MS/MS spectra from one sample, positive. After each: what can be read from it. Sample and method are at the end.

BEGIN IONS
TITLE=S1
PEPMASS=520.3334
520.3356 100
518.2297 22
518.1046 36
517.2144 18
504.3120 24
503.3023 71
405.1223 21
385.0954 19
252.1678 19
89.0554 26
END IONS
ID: Tentative composition C22H50NO12+. A better scan would help confirm this. Retention time: 137 s.

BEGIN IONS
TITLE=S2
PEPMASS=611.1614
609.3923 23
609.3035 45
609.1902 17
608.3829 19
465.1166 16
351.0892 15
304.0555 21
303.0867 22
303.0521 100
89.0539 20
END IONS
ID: Tentative composition C27H31O16+. Retention time: 140 s.

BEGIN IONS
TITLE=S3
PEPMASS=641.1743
480.0974 4
479.1120 5 C22H23O12+
318.0689 24
317.0673 100 C16H13O7+
302.0409 11
285.1633 4 C22H21+
163.0573 6
149.0921 4
127.0358 7
85.0237 5
END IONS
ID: C28H33O17+; most likely C28H32O17 as [M+H]+. No structure assigned. Likely class: Flavonoids. Confidence 0.84. Retention time: 137 s.
Ranked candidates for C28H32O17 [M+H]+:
Isorhamnetin 3-gentiobioside, COc1cc(-c2oc3cc(O)cc(O)c3c(=O)c2OC2OC(COC3OC(CO)C(O)C(O)C3O)C(O)C(O)C2O)ccc1O, p=0.13
COc1cc(-c2oc3cc(O)cc(O)c3c(=O)c2OC2OC(CO)C(O)C(O)C2OC2OC(C(O)CO)C(O)C2O)ccc1O, p=0.04
not listed, p=0.83

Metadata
Species: Citrus sinensis
Acquired on: maXis 4G
Sample metadata: material: leaf; extract: ethanol (100%)
Study: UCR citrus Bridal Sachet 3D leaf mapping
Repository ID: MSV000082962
